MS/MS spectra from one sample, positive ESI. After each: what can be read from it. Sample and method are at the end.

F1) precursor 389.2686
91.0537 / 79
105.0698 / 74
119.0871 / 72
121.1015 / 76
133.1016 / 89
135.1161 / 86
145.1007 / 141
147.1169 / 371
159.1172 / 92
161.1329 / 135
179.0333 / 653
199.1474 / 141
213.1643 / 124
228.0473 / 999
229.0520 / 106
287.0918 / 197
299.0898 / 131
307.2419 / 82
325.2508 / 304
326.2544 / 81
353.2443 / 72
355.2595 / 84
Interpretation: Likely formula C24H36O4 ([M+H]+, ion C24H37O4+). Likely class: Steroids and steroid derivatives. Elutes at 5.8 min.
Peak formulas, by exact mass: m/z 91.0537 C7H7+; m/z 105.0698 C8H9+; m/z 121.1015 C9H13+; m/z 133.1016 C10H13+; m/z 135.1161 C10H15+; m/z 145.1007 C11H13+; m/z 147.1169 C11H15+; m/z 159.1172 C12H15+; m/z 161.1329 C12H17+; m/z 179.0333 C9H7O4+; m/z 199.1474 C15H19+; m/z 213.1643 C16H21+; m/z 307.2419 C23H31+ (loss of CH6O4); m/z 325.2508 C23H33O+ (loss of CH2O2 + H2O)
Chance of each structure for C24H36O4 [M+H]+: 3,12-Diketocholanic acid, CC(CCC(=O)O)C1CCC2C3CCC4CC(=O)CCC4(C)C3CC(=O)C12C, p=0.49; 7,12-Dioxo-5beta-cholan-24-oic acid, CC(CCC(=O)O)C1CCC2C3C(=O)CC4CCCCC4(C)C3CC(=O)C12C, p=0.04; none of these, p=0.47

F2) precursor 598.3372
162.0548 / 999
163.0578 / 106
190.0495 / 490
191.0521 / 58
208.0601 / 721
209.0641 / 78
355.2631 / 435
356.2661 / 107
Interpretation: Best ion formula, uncertain: C34H48NO8+. Another ion of the same compound would help confirm this. Elutes at 5.9 min.
Peak formulas, by exact mass: m/z 162.0548 C9H8NO2+; m/z 190.0495 C10H8NO3+; m/z 208.0601 C10H10NO4+; m/z 355.2631 C24H35O2+

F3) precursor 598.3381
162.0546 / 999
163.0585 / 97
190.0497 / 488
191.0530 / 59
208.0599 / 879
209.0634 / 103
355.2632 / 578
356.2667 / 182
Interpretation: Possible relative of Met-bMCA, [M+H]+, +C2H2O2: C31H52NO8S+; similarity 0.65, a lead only. Elutes at 5.9 min.

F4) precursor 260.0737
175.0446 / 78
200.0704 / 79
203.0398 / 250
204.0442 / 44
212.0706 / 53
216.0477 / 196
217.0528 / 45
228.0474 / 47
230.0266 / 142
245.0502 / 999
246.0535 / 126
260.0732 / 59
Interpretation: Likely formula C14H13NO2S ([M+H]+, ion C14H14NO2S+). Elutes at 5.9 min.
Peak formulas, by exact mass: m/z 200.0704 C12H10NO2+ (loss of C2H4S); m/z 203.0398 C11H9NOS+•; m/z 212.0706 C13H10NO2+ (loss of CH4S); m/z 216.0477 C12H10NOS+ (loss of C2H4O); m/z 228.0474 C13H10NOS+ (loss of CH4O); m/z 230.0266 C12H8NO2S+ (loss of C2H6); m/z 245.0502 C13H11NO2S+•; m/z 260.0732 C14H14NO2S+ precursor

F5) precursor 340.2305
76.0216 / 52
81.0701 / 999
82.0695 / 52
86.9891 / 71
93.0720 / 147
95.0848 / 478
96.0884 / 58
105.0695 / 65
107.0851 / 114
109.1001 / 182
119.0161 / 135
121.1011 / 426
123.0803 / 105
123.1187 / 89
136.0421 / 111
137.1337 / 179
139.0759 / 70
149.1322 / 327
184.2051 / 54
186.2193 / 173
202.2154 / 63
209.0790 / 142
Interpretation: [M+H]+ of C19H33NO2S, probably S-[(2E,6E)-farnesyl]-cysteine methyl ester, COC(=O)C(N)CSCC=C(C)CCC=C(C)CCC=C(C)C. Likely class: Prenol lipids. Elutes at 6.0 min.
Peak formulas, by exact mass: m/z 76.0216 C2H6NS+; m/z 81.0701 C6H9+; m/z 86.9891 C3H3OS+; m/z 95.0848 C7H11+; m/z 105.0695 C8H9+; m/z 107.0851 C8H11+; m/z 109.1001 C8H13+; m/z 119.0161 C4H7O2S+; m/z 121.1011 C9H13+; m/z 123.0803 C8H11O+; m/z 136.0421 C4H10NO2S+ (*SCC(N)C(=O)OC); m/z 139.0759 C8H11O2+; m/z 149.1322 C11H17+; m/z 184.2051 C12H26N+; m/z 202.2154 C12H28NO+
Chance of each structure for C19H33NO2S [M+H]+: S-[(2E,6E)-farnesyl]-cysteine methyl ester, COC(=O)C(N)CSCC=C(C)CCC=C(C)CCC=C(C)C, p=0.73; none of these, p=0.27

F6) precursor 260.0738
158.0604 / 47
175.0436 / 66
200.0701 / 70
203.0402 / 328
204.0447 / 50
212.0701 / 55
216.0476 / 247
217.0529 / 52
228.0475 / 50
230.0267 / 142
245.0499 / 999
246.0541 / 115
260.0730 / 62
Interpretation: Likely formula C14H13NO2S ([M+H]+, ion C14H14NO2S+). Elutes at 6.0 min.
Peak formulas, by exact mass: m/z 158.0604 C10H8NO+; m/z 200.0701 C12H10NO2+ (loss of C2H4S); m/z 203.0402 C11H9NOS+•; m/z 212.0701 C13H10NO2+ (loss of CH4S); m/z 216.0476 C12H10NOS+ (loss of C2H4O); m/z 228.0475 C13H10NOS+ (loss of CH4O); m/z 230.0267 C12H8NO2S+ (loss of C2H6); m/z 245.0499 C13H11NO2S+•; m/z 260.0730 C14H14NO2S+ precursor

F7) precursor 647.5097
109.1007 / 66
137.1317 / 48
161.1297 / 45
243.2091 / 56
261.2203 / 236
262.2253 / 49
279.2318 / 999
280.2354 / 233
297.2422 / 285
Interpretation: Best ion formula, uncertain: C36H71O9+. Elutes at 6.1 min.
Peak formulas, by exact mass: m/z 109.1007 C8H13+; m/z 137.1317 C10H17+; m/z 261.2203 C18H29O+; m/z 279.2318 C18H31O2+; m/z 297.2422 C18H33O3+

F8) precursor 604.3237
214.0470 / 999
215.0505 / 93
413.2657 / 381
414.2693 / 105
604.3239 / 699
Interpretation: Best ion formula, uncertain: C34H47NNaO7+. Elutes at 6.2 min.
Peak formulas, by exact mass: m/z 214.0470 C10H9NNaO3+; m/z 413.2657 C24H38NaO4+; m/z 604.3239 C34H47NNaO7+ precursor
Chance of each structure for C34H47NO7 [M+Na]+: CC(CCC(=O)O)C1CCC2C3C(O)CC4CC(OC(=O)CC5C(=O)Nc6ccccc65)CCC4(C)C3CC(O)C12C (in silico), p=0.23; none of these, p=0.77

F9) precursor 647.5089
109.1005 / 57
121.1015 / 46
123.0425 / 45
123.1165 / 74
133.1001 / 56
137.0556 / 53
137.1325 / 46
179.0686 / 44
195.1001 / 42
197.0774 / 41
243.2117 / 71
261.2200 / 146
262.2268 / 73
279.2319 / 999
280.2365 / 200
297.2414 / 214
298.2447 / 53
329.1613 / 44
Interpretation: Best ion formula, uncertain: C36H71O9+. A better scan would help confirm this. Elutes at 6.2 min.
Peak formulas, by exact mass: m/z 109.1005 C8H13+; m/z 121.1015 C9H13+; m/z 123.1165 C9H15+; m/z 133.1001 C10H13+; m/z 137.1325 C10H17+; m/z 243.2117 C18H27+; m/z 261.2200 C18H29O+; m/z 279.2319 C18H31O2+; m/z 297.2414 C18H33O3+
Chance of each structure for C36H70O9 [M+H]+: O=C(O)CCCCCCCC(O)C(O)CCCCCCCCOC(=O)CCCCCCCC(O)C(O)CCCCCCCCO, p=0.10; none of these, p=0.90

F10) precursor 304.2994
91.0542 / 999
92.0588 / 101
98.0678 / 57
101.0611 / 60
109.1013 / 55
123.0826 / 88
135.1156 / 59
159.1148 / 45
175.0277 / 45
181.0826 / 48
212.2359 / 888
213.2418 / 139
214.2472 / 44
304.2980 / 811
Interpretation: Ion formula C21H38N+; adduct and structure open. A better scan would help confirm this. Elutes at 6.4 min.

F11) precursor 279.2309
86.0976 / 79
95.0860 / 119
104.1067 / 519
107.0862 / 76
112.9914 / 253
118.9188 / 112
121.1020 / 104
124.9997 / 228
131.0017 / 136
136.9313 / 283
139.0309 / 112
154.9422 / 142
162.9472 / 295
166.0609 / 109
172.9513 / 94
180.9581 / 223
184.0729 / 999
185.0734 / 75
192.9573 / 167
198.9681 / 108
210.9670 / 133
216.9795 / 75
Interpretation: Small ions: 107.0862 C8H11+, 95.0860 C7H11+. Elutes at 6.4 min.

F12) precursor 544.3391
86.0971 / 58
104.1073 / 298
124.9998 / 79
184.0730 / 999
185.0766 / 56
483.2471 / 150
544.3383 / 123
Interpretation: Likely the lipid LPC 20:4 (C28H50NO7P, [M+H]+). Elutes at 6.4 min.
Peak formulas, by exact mass: m/z 86.0971 C5H12N+; m/z 104.1073 C5H14NO+; m/z 124.9998 C2H6O4P+; m/z 184.0730 C5H15NO4P+; m/z 544.3383 C28H51NO7P+ precursor

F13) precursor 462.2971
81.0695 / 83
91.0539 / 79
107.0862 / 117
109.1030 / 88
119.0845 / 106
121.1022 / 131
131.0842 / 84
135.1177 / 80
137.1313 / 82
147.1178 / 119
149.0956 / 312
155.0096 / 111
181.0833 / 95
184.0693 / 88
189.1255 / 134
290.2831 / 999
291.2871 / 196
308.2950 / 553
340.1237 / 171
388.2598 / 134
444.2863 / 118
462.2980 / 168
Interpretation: Likely the lipid LPE O-18:3 (C23H44NO6P, [M+H]+). A better scan would help confirm this. Elutes at 6.5 min.
Peak formulas, by exact mass: m/z 81.0695 C6H9+; m/z 91.0539 C7H7+; m/z 107.0862 C8H11+; m/z 119.0845 C9H11+; m/z 149.0956 C10H13O+; m/z 155.0096 C3H8O5P+; m/z 290.2831 C20H36N+; m/z 308.2950 C20H38NO+; m/z 388.2598 C20H39NO4P+ (loss of C3H6O2); m/z 444.2863 C23H43NO5P+ (loss of H2O); m/z 462.2980 C23H45NO6P+ precursor

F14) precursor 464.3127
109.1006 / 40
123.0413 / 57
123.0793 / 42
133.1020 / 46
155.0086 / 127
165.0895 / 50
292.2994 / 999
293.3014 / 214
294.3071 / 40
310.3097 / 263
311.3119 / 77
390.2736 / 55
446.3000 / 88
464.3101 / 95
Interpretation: Likely the lipid LPE O-18:2 (C23H46NO6P, [M+H]+). A better scan would help confirm this. Elutes at 6.8 min.
Peak formulas, by exact mass: m/z 109.1006 C8H13+; m/z 133.1020 C10H13+; m/z 292.2994 C20H38N+; m/z 310.3097 C20H40NO+; m/z 464.3101 C23H47NO6P+ precursor

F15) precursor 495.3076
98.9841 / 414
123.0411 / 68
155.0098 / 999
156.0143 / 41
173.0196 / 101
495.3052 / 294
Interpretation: Tentatively the lipid LPG O-18:2 (C24H47O8P, [M+H]+). Elutes at 7.1 min.
Peak formulas, by exact mass: m/z 98.9841 H4O4P+; m/z 155.0098 C3H8O5P+; m/z 495.3052 C24H48O8P+ precursor

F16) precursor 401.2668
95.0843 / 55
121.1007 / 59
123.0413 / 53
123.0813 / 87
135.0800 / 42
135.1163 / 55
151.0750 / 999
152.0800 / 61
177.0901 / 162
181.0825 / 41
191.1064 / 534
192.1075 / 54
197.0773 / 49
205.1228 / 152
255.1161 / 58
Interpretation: Tentatively 11'-carboxy-gamma-tocotrienol, CC(=CCCC1(C)CCc2cc(O)c(C)c(C)c2O1)CCC=C(C)CCC(=O)O (C25H36O4, [M+H]+). Likely class: Prenol lipids. Elutes at 7.1 min.
Peak formulas, by exact mass: m/z 121.1007 C9H13+; m/z 123.0813 C8H11O+; m/z 135.0800 C9H11O+; m/z 135.1163 C10H15+; m/z 151.0750 C9H11O2+; m/z 177.0901 C11H13O2+; m/z 191.1064 C12H15O2+; m/z 205.1228 C13H17O2+
Chance of each structure for C25H36O4 [M+H]+: 11'-carboxy-gamma-tocotrienol, CC(=CCCC1(C)CCc2cc(O)c(C)c(C)c2O1)CCC=C(C)CCC(=O)O, p=0.55; none of these, p=0.45

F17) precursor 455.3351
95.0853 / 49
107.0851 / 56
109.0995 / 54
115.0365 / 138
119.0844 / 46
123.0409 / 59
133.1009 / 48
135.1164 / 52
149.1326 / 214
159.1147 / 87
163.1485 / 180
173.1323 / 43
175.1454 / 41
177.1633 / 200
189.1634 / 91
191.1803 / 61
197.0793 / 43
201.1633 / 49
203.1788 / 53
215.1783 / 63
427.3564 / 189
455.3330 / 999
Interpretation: Likely formula C24H48O6 ([M+Na]+, ion C24H48NaO6+). A better scan would help confirm this. Elutes at 7.2 min.
Peak formulas, by exact mass: m/z 95.0853 C7H11+; m/z 107.0851 C8H11+; m/z 115.0365 C3H8NaO3+; m/z 123.0409 C5H8NaO2+; m/z 133.1009 C10H13+; m/z 135.1164 C10H15+; m/z 149.1326 C11H17+; m/z 163.1485 C12H19+; m/z 173.1323 C13H17+; m/z 177.1633 C13H21+; m/z 189.1634 C14H21+; m/z 201.1633 C15H21+; m/z 203.1788 C15H23+; m/z 215.1783 C16H23+; m/z 455.3330 C24H48NaO6+ precursor

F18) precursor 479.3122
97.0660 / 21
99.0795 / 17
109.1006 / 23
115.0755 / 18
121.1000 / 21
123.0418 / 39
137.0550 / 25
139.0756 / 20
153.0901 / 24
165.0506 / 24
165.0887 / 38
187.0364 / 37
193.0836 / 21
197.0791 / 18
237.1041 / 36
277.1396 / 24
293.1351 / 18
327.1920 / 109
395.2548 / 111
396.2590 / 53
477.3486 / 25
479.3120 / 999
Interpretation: Best ion formula, uncertain: C29H44NaO4+. Elutes at 7.5 min.
Peak formulas, by exact mass: m/z 99.0795 C6H11O+; m/z 109.1006 C8H13+; m/z 115.0755 C6H11O2+; m/z 123.0418 C5H8NaO2+; m/z 139.0756 C8H11O2+; m/z 153.0901 C9H13O2+; m/z 165.0887 C8H14NaO2+; m/z 187.0364 C9H8NaO3+; m/z 193.0836 C9H14NaO3+; m/z 197.0791 C8H14NaO4+; m/z 277.1396 C14H22NaO4+; m/z 327.1920 C19H28NaO3+; m/z 395.2548 C24H36NaO3+ (loss of C5H8O); m/z 479.3120 C29H44NaO4+ precursor
Chance of each structure for C29H44O4 [M+Na]+: CCCCCC(O)(CCCCC)CCCCCCCCC1=C(O)c2ccccc2C(=O)C1=O, p=0.16; none of these, p=0.84

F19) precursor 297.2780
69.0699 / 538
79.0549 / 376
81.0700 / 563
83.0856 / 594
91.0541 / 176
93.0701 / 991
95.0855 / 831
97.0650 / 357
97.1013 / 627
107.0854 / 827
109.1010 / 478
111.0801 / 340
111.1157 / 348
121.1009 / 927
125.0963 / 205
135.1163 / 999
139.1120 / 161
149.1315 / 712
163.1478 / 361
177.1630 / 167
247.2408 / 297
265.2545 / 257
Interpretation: Likely formula C19H36O2 ([M+H]+, ion C19H37O2+). Likely class: Fatty Acyls. Elutes at 8.1 min.
Peak formulas, by exact mass: m/z 69.0699 C5H9+; m/z 79.0549 C6H7+; m/z 81.0700 C6H9+; m/z 83.0856 C6H11+; m/z 91.0541 C7H7+; m/z 93.0701 C7H9+; m/z 95.0855 C7H11+; m/z 97.0650 C6H9O+; m/z 97.1013 C7H13+; m/z 107.0854 C8H11+; m/z 109.1010 C8H13+; m/z 111.0801 C7H11O+; m/z 121.1009 C9H13+; m/z 125.0963 C8H13O+; m/z 135.1163 C10H15+; m/z 139.1120 C9H15O+; m/z 149.1315 C11H17+; m/z 163.1478 C12H19+; m/z 247.2408 C18H31+ (loss of CH6O2)

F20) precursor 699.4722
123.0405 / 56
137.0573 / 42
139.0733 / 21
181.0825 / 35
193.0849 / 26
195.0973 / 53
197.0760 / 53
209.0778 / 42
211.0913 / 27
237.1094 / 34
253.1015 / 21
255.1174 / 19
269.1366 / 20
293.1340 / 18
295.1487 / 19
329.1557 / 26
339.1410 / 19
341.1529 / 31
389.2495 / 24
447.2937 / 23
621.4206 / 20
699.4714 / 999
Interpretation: Unknown. Elutes at 8.8 min.

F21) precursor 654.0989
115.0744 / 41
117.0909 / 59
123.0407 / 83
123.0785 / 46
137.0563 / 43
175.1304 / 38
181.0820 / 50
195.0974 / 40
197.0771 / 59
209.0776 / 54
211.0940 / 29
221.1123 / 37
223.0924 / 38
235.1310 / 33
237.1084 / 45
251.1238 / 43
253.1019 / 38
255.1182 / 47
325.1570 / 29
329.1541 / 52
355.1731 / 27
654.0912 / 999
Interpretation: Small ions: 117.0909 C6H13O2+. Elutes at 9.2 min.

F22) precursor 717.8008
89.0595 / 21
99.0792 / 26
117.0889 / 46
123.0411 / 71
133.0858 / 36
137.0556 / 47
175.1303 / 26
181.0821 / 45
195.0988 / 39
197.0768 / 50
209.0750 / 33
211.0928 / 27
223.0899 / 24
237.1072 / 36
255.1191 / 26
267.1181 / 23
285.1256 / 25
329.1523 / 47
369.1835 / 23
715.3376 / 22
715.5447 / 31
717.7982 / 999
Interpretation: Small ions: 133.0858 C6H13O3+, 89.0595 C4H9O2+. Commonly read as 133.0858 (polyethylene glycol unit), 89.0595 (polyethylene glycol unit), though other structures fit. Elutes at 9.3 min.

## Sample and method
Organism: Mus musculus
Instrument: maXis
Preparation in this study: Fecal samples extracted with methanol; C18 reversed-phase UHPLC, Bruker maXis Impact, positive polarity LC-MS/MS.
Extract: methanol
Material: feces
Method: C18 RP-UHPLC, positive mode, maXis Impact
Dataset: SEED Mouse Fecal
